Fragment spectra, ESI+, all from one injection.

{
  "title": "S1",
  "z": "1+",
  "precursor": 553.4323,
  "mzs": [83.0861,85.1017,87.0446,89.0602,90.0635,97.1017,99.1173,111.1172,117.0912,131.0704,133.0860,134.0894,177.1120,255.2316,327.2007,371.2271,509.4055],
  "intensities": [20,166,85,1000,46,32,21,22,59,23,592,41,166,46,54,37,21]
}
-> Ion C29H61O9+, likely [M+H]+ of C29H60O9; structure open. It comes off at 336 s.
Peak formulas, by exact mass: 85.1017 C6H13+; 87.0446 C4H7O2+; 89.0602 C4H9O2+; 117.0912 C6H13O2+; 177.1120 C8H17O4+; 255.2316 C16H31O2+; 327.2007 C14H31O8+
Candidates for C29H60O9 [M+H]+, with the chance of each: CCCCCCCCCCCCCOCCOCCOCCOCCOCCOCCOCCOCCO 28%; other 72%

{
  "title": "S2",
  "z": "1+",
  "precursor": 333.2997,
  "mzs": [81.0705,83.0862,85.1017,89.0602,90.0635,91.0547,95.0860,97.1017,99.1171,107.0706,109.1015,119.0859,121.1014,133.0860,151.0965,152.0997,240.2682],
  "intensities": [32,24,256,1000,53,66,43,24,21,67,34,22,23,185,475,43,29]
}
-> Tentatively 2-[2-(2-tridecoxyethoxy)ethoxy]ethanol, CCCCCCCCCCCCCOCCOCCOCCO or a related isomer (C19H40O4, [M+H]+). Likely class: Organooxygen compounds. It comes off at 338 s.
Peak formulas, by exact mass: 85.1017 C6H13+; 91.0547 C7H7+; 95.0860 C7H11+; 107.0706 C4H11O3+; 151.0965 C6H15O4+
Candidates for C19H40O4 [M+H]+, with the chance of each: 2-[2-(2-tridecoxyethoxy)ethoxy]ethanol, CCCCCCCCCCCCCOCCOCCOCCO 63%; 2-[2-[2-(11-methyldodecoxy)ethoxy]ethoxy]ethanol, CC(C)CCCCCCCCCCOCCOCCOCCO 4%; other 33%

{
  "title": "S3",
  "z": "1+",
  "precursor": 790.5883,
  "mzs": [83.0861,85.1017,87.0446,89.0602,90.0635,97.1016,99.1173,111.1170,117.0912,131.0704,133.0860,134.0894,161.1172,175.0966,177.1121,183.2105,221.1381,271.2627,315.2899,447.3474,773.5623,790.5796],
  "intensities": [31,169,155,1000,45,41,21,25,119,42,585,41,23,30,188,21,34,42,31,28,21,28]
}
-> Ion C39H84NO14+, likely [M+NH4]+ of C39H80O14; structure open. It comes off at 338 s.
Peak formulas, by exact mass: 85.1017 C6H13+; 87.0446 C4H7O2+; 89.0602 C4H9O2+; 97.1016 C7H13+; 117.0912 C6H13O2+; 131.0704 C6H11O3+; 177.1121 C8H17O4+; 271.2627 C17H35O2+
Candidates for C39H80O14 [M+NH4]+, with the chance of each: CCCCCCCCCCCCCOCCOCCOCCOCCOCCOCCOCCOCCOCCOCCOCCOCCOCCO 45%; CC(C)CCCCCCCCCCOCCOCCOCCOCCOCCOCCOCCOCCOCCOCCOCCOCCOCCO 5%; other 50%

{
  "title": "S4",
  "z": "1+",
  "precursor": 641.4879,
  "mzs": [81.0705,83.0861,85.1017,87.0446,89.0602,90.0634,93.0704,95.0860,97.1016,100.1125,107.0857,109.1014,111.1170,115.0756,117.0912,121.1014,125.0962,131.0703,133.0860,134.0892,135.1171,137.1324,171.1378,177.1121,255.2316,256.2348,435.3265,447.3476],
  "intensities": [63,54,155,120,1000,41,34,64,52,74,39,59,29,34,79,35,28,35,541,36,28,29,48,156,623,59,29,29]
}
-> Fragments with one fitting formula: 117.0912 C6H13O2+, 109.1014 C8H13+, 100.1125 C6H14N+, 97.1016 C7H13+, 95.0860 C7H11+, 89.0602 C4H9O2+, 87.0446 C4H7O2+, 85.1017 C6H13+, 83.0861 C6H11+, 81.0705 C6H9+. No formula scored well. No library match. It comes off at 338 s.

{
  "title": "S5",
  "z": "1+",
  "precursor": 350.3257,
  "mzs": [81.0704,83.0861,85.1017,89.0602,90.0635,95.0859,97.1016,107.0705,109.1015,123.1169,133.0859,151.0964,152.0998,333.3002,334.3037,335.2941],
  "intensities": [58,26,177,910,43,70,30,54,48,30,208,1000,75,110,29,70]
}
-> Tentatively 2-[2-(2-tridecoxyethoxy)ethoxy]ethanol, CCCCCCCCCCCCCOCCOCCOCCO or a related isomer (C19H40O4, [M+NH4]+). It comes off at 338 s.
Peak formulas, by exact mass: 81.0704 C6H9+; 85.1017 C6H13+; 95.0859 C7H11+; 107.0705 C4H11O3+; 109.1015 C8H13+; 151.0964 C6H15O4+; 333.3002 C19H41O4+ (NH3 lost)
Candidates for C19H40O4 [M+NH4]+, with the chance of each: 2-[2-(2-tridecoxyethoxy)ethoxy]ethanol, CCCCCCCCCCCCCOCCOCCOCCO 55%; 2-[2-[2-(11-methyldodecoxy)ethoxy]ethoxy]ethanol, CC(C)CCCCCCCCCCOCCOCCOCCO 7%; other 38%

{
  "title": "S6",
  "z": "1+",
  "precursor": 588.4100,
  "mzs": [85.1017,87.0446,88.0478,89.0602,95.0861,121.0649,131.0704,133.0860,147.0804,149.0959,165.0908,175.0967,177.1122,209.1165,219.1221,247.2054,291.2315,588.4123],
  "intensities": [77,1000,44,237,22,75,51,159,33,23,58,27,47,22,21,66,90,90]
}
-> [M+NH4]+ of C31H54O9; best candidate, uncertain: CCCCCCCCCc1ccc(OCCOCCOCCOCCOCCOCCOCCOC(C)=O)cc1. Likely class: Phenol ethers. It comes off at 338 s.
Peak formulas, by exact mass: 85.1017 C6H13+; 87.0446 C4H7O2+; 121.0649 C8H9O+; 131.0704 C6H11O3+; 165.0908 C10H13O2+; 247.2054 C17H27O+; 291.2315 C19H31O2+; 588.4123 C31H58NO9+ precursor
Candidates for C31H54O9 [M+NH4]+, with the chance of each: CCCCCCCCCc1ccc(OCCOCCOCCOCCOCCOCCOCCOC(C)=O)cc1 63%; CCCCCCCCCc1ccc(OCCOCCOCCOCCOCCOCCOCCOCC=O)cc1 4%; CCCCCCCCCc1ccc(OCCOCCOCCOCCOCCOCCOCCCC(=O)O)cc1 4%; other 29%

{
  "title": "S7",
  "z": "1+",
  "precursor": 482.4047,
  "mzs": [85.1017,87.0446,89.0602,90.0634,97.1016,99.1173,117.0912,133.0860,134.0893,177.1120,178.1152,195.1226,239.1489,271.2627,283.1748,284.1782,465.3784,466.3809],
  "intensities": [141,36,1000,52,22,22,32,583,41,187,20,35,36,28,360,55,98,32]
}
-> Ion C25H56NO7+, likely [M+NH4]+ of C25H52O7; structure open. Likely class: Organooxygen compounds. It comes off at 339 s.
Peak formulas, by exact mass: 85.1017 C6H13+; 283.1748 C12H27O7+; 465.3784 C25H53O7+ (NH3 lost)
Candidates for C25H52O7 [M+NH4]+, with the chance of each: CCCCCCCCCCCCCOCCOCCOCCOCCOCCOCCO 27%; CCCCCCCCCCCC(C)OCCOCCOCCOCCOCCOCCO (in silico) 8%; other 65%

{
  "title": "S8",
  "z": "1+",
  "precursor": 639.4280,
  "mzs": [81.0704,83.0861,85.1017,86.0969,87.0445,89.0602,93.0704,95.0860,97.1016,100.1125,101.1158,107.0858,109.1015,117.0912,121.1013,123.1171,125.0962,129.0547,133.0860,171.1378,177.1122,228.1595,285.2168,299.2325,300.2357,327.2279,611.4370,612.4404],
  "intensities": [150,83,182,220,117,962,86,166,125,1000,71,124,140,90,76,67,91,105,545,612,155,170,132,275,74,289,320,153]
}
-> Ion formula probably C33H59N4O8+. A better scan would help confirm this. It comes off at 339 s.
Peak formulas, by exact mass: 81.0704 C6H9+; 83.0861 C6H11+; 85.1017 C6H13+; 86.0969 C5H12N+; 87.0445 C4H7O2+; 93.0704 C7H9+; 95.0860 C7H11+; 97.1016 C7H13+; 100.1125 C6H14N+; 107.0858 C8H11+; 109.1015 C8H13+; 117.0912 C6H13O2+; 121.1013 C9H13+; 123.1171 C9H15+; 125.0962 C8H13O+; 129.0547 C6H9O3+; 171.1378 C10H19O2+; 228.1595 C12H22NO3+; 285.2168 C15H29N2O3+; 299.2325 C16H31N2O3+; 327.2279 C17H31N2O4+; 611.4370 C32H59N4O7+ (CO lost)
Candidates for C33H58N4O8 [M+H]+, with the chance of each: Sporidesmolide-I, CC(C)CC1N=C(O)C(C(C)C)N=C(O)C(C(C)C)OC(=O)C(CC(C)C)N(C)C(=O)C(C(C)C)N=C(O)C(C(C)C)OC1=O 18%; CC(C)CC1NC(=O)C(C(C)C)NC(=O)CC(C)COC(=O)C(CC(C)C)N(C)C(=O)C(C(C)C)NC(=O)C(C(C)C)OC1=O 8%; other 74%

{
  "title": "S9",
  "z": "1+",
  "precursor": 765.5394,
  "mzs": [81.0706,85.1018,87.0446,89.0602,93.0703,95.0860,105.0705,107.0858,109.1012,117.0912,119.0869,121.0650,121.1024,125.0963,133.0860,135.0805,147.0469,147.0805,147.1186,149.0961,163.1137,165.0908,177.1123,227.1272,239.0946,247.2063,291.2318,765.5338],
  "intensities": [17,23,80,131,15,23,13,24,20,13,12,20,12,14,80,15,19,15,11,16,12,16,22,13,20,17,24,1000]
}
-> Fragments with one fitting formula: 125.0963 C8H13O+, 109.1012 C8H13+, 107.0858 C8H11+, 105.0705 C8H9+, 95.0860 C7H11+, 93.0703 C7H9+, 89.0602 C4H9O2+, 87.0446 C4H7O2+, 85.1018 C6H13+, 81.0706 C6H9+. No formula scored well. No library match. It comes off at 339 s.

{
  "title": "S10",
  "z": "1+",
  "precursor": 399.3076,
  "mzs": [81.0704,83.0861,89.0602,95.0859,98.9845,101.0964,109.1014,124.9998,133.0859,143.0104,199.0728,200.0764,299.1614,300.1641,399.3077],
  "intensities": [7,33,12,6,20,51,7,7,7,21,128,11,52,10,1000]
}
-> Ion formula probably C21H44NaO5+. A better scan would help confirm this. It comes off at 340 s.

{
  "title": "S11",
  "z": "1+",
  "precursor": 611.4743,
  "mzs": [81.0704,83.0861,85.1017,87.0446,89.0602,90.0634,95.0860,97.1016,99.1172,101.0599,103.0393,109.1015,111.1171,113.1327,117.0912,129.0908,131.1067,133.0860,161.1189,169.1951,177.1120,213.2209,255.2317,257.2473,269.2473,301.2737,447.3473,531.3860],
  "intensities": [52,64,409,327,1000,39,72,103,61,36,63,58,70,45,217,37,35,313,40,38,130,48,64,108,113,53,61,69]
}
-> Ion formula probably C32H67O10+. Another ion of the same compound would help confirm this. It comes off at 341 s.
Peak formulas, by exact mass: 81.0704 C6H9+; 83.0861 C6H11+; 85.1017 C6H13+; 87.0446 C4H7O2+; 89.0602 C4H9O2+; 95.0860 C7H11+; 97.1016 C7H13+; 99.1172 C7H15+; 103.0393 C4H7O3+; 109.1015 C8H13+; 111.1171 C8H15+; 113.1327 C8H17+; 117.0912 C6H13O2+; 177.1120 C8H17O4+; 213.2209 C14H29O+; 255.2317 C16H31O2+; 257.2473 C16H33O2+; 269.2473 C17H33O2+; 301.2737 C18H37O3+

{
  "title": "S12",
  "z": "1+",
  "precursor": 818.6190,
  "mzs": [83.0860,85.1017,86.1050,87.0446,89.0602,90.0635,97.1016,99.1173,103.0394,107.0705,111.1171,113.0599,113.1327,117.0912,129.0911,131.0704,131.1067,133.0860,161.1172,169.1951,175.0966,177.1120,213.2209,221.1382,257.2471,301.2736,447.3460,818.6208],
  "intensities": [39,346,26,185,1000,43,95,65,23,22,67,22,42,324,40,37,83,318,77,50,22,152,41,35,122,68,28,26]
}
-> Ion C41H88NO14+, likely [M+NH4]+ of C41H84O14; structure open. Likely class: Organooxygen compounds. It comes off at 342 s.
Peak formulas, by exact mass: 85.1017 C6H13+; 87.0446 C4H7O2+; 89.0602 C4H9O2+; 97.1016 C7H13+; 99.1173 C7H15+; 111.1171 C8H15+; 113.1327 C8H17+; 117.0912 C6H13O2+; 129.0911 C7H13O2+; 131.1067 C7H15O2+; 161.1172 C8H17O3+; 169.1951 C12H25+; 177.1120 C8H17O4+; 213.2209 C14H29O+; 257.2471 C16H33O2+; 301.2736 C18H37O3+; 818.6208 C41H88NO14+ precursor
Candidates for C41H84O14 [M+NH4]+, with the chance of each: CCCCCCCCCCOCC(C)OCC(C)OCC(C)OCC(C)OCC(C)OCCOCCOCCOCCOCCOCCOCCOCCO (in silico) 21%; other 79%

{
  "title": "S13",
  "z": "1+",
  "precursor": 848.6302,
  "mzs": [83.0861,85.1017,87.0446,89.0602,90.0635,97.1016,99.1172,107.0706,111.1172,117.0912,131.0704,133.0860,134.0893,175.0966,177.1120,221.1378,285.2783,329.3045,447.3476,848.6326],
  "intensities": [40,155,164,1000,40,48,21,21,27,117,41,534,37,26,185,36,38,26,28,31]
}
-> Ion C42H90NO15+, likely [M+NH4]+ of C42H86O15; structure open. It comes off at 343 s.
Peak formulas, by exact mass: 83.0861 C6H11+; 85.1017 C6H13+; 87.0446 C4H7O2+; 89.0602 C4H9O2+; 97.1016 C7H13+; 117.0912 C6H13O2+; 131.0704 C6H11O3+; 177.1120 C8H17O4+; 848.6326 C42H90NO15+ precursor
Candidates for C42H86O15 [M+NH4]+, with the chance of each: CCCCCCCCCCCCCCOCCOCCOCCOCCOCCOCCOCCOCCOCCOCCOCCOCCOCCOCCO 47%; other 53%

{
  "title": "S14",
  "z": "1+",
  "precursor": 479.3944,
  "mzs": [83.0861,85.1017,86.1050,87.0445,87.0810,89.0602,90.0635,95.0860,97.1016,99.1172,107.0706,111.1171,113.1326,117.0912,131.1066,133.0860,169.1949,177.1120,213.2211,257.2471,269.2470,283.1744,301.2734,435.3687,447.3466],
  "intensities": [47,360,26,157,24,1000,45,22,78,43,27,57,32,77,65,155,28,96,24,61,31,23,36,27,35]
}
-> Tentatively 3,6,9,12,15,18-Hexaoxadotriacontan-1-ol, CCCCCCCCCCCCCCOCCOCCOCCOCCOCCOCCO or a related isomer (C26H54O7, [M+H]+). It comes off at 343 s.
Peak formulas, by exact mass: 83.0861 C6H11+; 85.1017 C6H13+; 87.0445 C4H7O2+; 97.1016 C7H13+; 99.1172 C7H15+; 111.1171 C8H15+; 117.0912 C6H13O2+; 131.1066 C7H15O2+; 257.2471 C16H33O2+
Candidates for C26H54O7 [M+H]+, with the chance of each: 3,6,9,12,15,18-Hexaoxadotriacontan-1-ol, CCCCCCCCCCCCCCOCCOCCOCCOCCOCCOCCO 54%; other 46%

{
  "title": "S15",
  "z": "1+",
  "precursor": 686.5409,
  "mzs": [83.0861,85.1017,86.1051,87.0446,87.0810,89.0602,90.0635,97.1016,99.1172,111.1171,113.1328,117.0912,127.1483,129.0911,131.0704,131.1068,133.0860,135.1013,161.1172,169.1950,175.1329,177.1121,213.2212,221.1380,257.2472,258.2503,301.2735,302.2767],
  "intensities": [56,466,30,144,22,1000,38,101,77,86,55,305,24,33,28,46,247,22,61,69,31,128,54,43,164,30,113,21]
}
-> Tentatively CCCCCCCCCCCCCCCOCCOCCOCCOCCOCCOCCOCCOCCOCCOCCO or a related isomer (C35H72O11, [M+NH4]+). It comes off at 344 s.
Peak formulas, by exact mass: 83.0861 C6H11+; 85.1017 C6H13+; 87.0446 C4H7O2+; 89.0602 C4H9O2+; 97.1016 C7H13+; 99.1172 C7H15+; 111.1171 C8H15+; 113.1328 C8H17+; 117.0912 C6H13O2+; 131.1068 C7H15O2+; 161.1172 C8H17O3+; 169.1950 C12H25+; 177.1121 C8H17O4+; 213.2212 C14H29O+; 221.1380 C10H21O5+; 257.2472 C16H33O2+; 301.2735 C18H37O3+

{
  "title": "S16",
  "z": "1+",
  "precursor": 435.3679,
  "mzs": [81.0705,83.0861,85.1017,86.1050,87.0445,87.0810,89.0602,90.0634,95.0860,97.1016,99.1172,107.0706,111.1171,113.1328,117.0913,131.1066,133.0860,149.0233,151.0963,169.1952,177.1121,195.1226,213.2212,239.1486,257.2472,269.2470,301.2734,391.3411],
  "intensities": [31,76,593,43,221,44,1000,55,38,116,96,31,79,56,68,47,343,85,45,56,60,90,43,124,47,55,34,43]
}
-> Tentatively CCCCCCCCCCCCCCOCCOCCOCCOCCOCCO or a related isomer (C24H50O6, [M+H]+). It comes off at 345 s.
Peak formulas, by exact mass: 83.0861 C6H11+; 85.1017 C6H13+; 87.0445 C4H7O2+; 87.0810 C5H11O+; 97.1016 C7H13+; 99.1172 C7H15+; 111.1171 C8H15+; 113.1328 C8H17+; 117.0913 C6H13O2+; 131.1066 C7H15O2+; 151.0963 C6H15O4+; 169.1952 C12H25+; 195.1226 C8H19O5+; 213.2212 C14H29O+; 239.1486 C10H23O6+; 257.2472 C16H33O2+; 391.3411 C22H47O5+ (C2H4O lost)

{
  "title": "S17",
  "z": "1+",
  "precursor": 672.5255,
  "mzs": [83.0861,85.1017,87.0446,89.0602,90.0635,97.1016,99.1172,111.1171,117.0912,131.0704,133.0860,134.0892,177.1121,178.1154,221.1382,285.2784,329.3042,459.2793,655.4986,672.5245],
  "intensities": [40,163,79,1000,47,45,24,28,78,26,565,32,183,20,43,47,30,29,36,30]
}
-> Ion C34H74NO11+, likely [M+NH4]+ of C34H70O11; structure open. It comes off at 345 s.
Peak formulas, by exact mass: 83.0861 C6H11+; 85.1017 C6H13+; 87.0446 C4H7O2+; 89.0602 C4H9O2+; 97.1016 C7H13+; 117.0912 C6H13O2+; 177.1121 C8H17O4+; 221.1382 C10H21O5+; 285.2784 C18H37O2+; 672.5245 C34H74NO11+ precursor
Candidates for C34H70O11 [M+NH4]+, with the chance of each: CCCCCCCCCCCCCCOCCOCCOCCOCCOCCOCCOCCOCCOCCOCCO 28%; CCCCCCCCCCCCC(C)OCCOCCOCCOCCOCCOCCOCCOCCOCCOCCO (in silico) 5%; other 67%

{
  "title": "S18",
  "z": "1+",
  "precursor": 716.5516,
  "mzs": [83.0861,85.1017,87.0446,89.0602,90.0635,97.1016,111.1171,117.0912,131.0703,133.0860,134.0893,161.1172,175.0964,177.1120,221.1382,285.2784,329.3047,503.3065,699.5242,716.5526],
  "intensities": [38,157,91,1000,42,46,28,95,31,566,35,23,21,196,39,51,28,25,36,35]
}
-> Ion C36H78NO12+, likely [M+NH4]+ of C36H74O12; structure open. It comes off at 345 s.
Peak formulas, by exact mass: 85.1017 C6H13+; 87.0446 C4H7O2+; 89.0602 C4H9O2+; 97.1016 C7H13+; 117.0912 C6H13O2+; 177.1120 C8H17O4+; 285.2784 C18H37O2+; 716.5526 C36H78NO12+ precursor
Candidates for C36H74O12 [M+NH4]+, with the chance of each: CCCCCCCCCCCCCCOCCOCCOCCOCCOCCOCCOCCOCCOCCOCCOCCO 46%; other 54%

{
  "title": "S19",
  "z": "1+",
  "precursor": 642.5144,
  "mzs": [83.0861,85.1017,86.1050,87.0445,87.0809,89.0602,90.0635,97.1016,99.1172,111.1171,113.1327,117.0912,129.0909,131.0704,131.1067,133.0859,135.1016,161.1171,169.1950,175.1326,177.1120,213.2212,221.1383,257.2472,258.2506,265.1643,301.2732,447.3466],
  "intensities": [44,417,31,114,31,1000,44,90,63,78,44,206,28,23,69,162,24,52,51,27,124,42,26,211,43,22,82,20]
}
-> Ion C33H72NO10+, likely [M+NH4]+ of C33H68O10; structure open. It comes off at 345 s.
Peak formulas, by exact mass: 83.0861 C6H11+; 85.1017 C6H13+; 87.0445 C4H7O2+; 89.0602 C4H9O2+; 97.1016 C7H13+; 99.1172 C7H15+; 111.1171 C8H15+; 113.1327 C8H17+; 117.0912 C6H13O2+; 131.1067 C7H15O2+; 161.1171 C8H17O3+; 169.1950 C12H25+; 177.1120 C8H17O4+; 213.2212 C14H29O+; 257.2472 C16H33O2+; 301.2732 C18H37O3+
Candidates for C33H68O10 [M+NH4]+, with the chance of each: CCCCCCCCCCCCOCCOCCOCCOCCOCCOCCOCCOCCOCCOC(C)C 17%; other 83%

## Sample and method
Listed for the study as a whole: Homo sapiens, environmental samples
Mass spectrometer: Orbitrap (Q-Exactive)
Study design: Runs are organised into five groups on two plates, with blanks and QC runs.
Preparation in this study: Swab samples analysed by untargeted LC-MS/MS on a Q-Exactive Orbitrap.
Material: swab
Accession: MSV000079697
